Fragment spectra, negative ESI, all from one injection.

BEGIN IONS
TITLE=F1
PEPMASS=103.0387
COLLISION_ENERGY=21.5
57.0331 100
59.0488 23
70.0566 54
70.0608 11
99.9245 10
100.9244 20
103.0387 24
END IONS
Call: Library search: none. No confident formula. Losses from the precursor: CH2O2 to 57.0331. The spectrum may be mixed. tR 15.7 min.

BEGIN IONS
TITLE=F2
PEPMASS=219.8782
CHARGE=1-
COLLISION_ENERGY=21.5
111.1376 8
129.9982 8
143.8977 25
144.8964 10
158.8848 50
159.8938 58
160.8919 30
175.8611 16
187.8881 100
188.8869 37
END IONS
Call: Likely inorganic or metal-containing ion. tR 15.7 min.

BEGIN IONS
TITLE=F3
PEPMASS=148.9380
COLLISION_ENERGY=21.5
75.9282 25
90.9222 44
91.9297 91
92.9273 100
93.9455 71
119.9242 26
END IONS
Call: Likely inorganic or metal-containing ion. The spectrum may be mixed. tR 15.7 min.

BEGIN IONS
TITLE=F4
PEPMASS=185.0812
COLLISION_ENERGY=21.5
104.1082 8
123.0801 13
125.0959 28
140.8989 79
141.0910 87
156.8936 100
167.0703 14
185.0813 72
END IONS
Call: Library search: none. No confident formula. Losses from the precursor: H2O to 167.0703, CO2 to 141.0910. tR 15.7 min.

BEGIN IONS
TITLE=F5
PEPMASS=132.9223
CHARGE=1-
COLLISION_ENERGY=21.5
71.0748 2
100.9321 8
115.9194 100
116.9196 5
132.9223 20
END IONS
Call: Likely inorganic or metal-containing ion. A better scan would help confirm this. tR 15.7 min.

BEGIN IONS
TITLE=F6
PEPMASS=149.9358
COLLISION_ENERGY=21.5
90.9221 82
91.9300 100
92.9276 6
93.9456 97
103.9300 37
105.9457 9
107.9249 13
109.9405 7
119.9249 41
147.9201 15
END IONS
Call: Likely inorganic or metal-containing ion. tR 15.8 min.

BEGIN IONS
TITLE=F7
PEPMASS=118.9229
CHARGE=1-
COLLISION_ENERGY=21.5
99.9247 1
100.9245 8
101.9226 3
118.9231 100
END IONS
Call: Likely inorganic or metal-containing ion. The spectrum may be mixed. tR 15.8 min.

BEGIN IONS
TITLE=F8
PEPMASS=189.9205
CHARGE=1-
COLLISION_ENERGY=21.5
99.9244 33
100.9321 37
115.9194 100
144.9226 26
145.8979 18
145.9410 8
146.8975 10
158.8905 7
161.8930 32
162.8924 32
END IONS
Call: Likely inorganic or metal-containing ion. tR 15.8 min.

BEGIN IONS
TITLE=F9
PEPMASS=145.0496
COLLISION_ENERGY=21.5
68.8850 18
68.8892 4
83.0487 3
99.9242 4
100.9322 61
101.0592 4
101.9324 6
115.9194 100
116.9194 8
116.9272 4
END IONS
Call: Likely inorganic or metal-containing ion. The spectrum may be mixed. tR 15.8 min.

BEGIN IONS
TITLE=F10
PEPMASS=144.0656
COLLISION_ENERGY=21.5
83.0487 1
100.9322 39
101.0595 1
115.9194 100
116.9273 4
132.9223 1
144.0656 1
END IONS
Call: Likely inorganic or metal-containing ion. tR 15.8 min.

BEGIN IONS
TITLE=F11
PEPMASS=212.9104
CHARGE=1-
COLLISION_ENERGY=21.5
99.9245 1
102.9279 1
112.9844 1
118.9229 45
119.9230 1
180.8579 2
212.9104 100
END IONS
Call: Likely inorganic or metal-containing ion. tR 15.8 min.

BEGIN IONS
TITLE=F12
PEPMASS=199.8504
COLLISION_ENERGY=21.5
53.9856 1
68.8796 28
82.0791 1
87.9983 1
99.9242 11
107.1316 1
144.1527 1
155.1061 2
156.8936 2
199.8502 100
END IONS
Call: Likely inorganic or metal-containing ion. tR 15.8 min.

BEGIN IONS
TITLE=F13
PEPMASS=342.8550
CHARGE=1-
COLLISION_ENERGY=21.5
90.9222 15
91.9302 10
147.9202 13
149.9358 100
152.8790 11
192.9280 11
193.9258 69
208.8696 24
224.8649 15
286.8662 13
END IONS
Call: Likely inorganic or metal-containing ion. tR 15.8 min.

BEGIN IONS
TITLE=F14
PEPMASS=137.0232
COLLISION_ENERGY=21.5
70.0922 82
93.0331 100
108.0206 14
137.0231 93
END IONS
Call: Likely inorganic or metal-containing ion. A better scan would help confirm this. tR 15.8 min.

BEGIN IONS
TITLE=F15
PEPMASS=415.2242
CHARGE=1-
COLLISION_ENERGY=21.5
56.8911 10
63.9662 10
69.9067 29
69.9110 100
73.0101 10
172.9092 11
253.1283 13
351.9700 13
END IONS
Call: Tentative composition C23H31N2O5-. Another ion of the same compound would help confirm this. Some main peaks are unassigned, so the spectrum may be mixed. tR 15.8 min.

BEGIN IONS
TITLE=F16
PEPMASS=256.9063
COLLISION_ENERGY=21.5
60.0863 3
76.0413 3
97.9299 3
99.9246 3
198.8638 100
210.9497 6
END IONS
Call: Likely inorganic or metal-containing ion. A better scan would help confirm this. tR 15.8 min.

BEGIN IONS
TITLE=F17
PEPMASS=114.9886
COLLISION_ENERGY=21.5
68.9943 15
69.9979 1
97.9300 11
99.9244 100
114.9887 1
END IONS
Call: Likely inorganic or metal-containing ion. A better scan would help confirm this. The spectrum may be mixed. tR 15.8 min.

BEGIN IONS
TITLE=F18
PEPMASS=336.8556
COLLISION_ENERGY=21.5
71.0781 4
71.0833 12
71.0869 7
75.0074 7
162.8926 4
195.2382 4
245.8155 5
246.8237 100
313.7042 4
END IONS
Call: Likely inorganic or metal-containing ion. tR 15.8 min.

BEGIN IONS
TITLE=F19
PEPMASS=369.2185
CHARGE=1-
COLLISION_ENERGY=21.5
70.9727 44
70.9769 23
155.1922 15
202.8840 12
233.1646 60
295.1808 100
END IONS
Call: Tentative composition C22H29N2O3-. A better scan would help confirm this. tR 15.8 min.

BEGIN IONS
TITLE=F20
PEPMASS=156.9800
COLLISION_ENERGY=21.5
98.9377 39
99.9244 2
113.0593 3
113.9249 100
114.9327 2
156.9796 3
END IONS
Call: Likely inorganic or metal-containing ion. tR 15.8 min.

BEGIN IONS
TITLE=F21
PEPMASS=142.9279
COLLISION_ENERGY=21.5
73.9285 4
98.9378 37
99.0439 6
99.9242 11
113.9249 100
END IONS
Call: Likely inorganic or metal-containing ion. tR 15.8 min.

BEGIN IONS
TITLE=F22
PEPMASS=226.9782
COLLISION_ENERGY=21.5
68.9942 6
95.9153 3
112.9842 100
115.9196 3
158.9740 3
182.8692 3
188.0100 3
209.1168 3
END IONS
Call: Likely inorganic or metal-containing ion. A better scan would help confirm this. tR 15.8 min.

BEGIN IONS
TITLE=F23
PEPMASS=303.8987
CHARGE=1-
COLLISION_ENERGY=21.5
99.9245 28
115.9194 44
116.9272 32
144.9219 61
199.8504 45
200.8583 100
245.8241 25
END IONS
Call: Likely inorganic or metal-containing ion. tR 15.8 min.

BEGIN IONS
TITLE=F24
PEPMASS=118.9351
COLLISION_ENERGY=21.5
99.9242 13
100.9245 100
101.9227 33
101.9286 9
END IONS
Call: Likely inorganic or metal-containing ion. The spectrum may be mixed. tR 15.8 min.

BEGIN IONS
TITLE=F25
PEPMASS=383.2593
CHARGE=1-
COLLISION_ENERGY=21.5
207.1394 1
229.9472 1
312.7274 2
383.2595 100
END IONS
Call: Tentative composition C25H35O3-. tR 15.8 min.

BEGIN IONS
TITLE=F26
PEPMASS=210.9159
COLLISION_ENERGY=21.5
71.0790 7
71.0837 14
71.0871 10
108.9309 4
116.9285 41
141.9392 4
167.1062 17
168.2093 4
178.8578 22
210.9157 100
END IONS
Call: Likely inorganic or metal-containing ion. tR 15.8 min.

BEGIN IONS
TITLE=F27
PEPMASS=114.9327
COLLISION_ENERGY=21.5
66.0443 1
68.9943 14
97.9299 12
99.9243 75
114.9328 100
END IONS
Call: Likely inorganic or metal-containing ion. A better scan would help confirm this. tR 15.8 min.

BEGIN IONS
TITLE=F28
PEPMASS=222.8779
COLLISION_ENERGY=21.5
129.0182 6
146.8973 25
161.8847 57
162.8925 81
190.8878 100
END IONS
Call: Likely inorganic or metal-containing ion. tR 15.8 min.

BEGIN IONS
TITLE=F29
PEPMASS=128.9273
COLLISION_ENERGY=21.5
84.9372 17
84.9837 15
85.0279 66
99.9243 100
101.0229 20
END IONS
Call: Likely inorganic or metal-containing ion. A better scan would help confirm this. The spectrum may be mixed. tR 15.8 min.

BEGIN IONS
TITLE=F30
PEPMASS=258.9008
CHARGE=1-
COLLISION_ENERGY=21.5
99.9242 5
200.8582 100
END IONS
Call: Likely inorganic or metal-containing ion. A better scan would help confirm this. tR 15.9 min.

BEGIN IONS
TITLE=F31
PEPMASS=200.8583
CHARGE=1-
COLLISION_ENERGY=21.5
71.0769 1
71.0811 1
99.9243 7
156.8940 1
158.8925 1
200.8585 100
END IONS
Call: Likely inorganic or metal-containing ion. tR 15.9 min.

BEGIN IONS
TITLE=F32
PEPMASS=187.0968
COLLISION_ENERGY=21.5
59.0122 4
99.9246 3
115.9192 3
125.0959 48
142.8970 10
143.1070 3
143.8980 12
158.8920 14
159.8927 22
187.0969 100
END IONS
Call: Likely inorganic or metal-containing ion. A better scan would help confirm this. tR 15.9 min.

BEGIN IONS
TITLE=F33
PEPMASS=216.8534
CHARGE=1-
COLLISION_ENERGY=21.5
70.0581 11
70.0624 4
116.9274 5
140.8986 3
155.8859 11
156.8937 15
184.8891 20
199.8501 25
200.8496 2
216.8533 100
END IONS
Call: Likely inorganic or metal-containing ion. tR 15.9 min.

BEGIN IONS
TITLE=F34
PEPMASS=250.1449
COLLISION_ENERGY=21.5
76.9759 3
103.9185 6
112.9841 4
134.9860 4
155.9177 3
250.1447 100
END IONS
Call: Likely inorganic or metal-containing ion. A better scan would help confirm this. tR 15.9 min.

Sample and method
Organism: Solanum lycopersicum
Instrument: Thermo Q Exactive Plus Orbitrap
Preparation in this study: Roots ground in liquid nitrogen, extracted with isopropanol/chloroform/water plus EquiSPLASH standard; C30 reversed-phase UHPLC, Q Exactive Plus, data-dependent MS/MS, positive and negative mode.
Method: C30 reversed phase, negative mode
Treatment: hypoxia (48 h waterlogging)
Material: roots
Extract: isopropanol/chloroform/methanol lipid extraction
Strain: Moneymaker
Dataset: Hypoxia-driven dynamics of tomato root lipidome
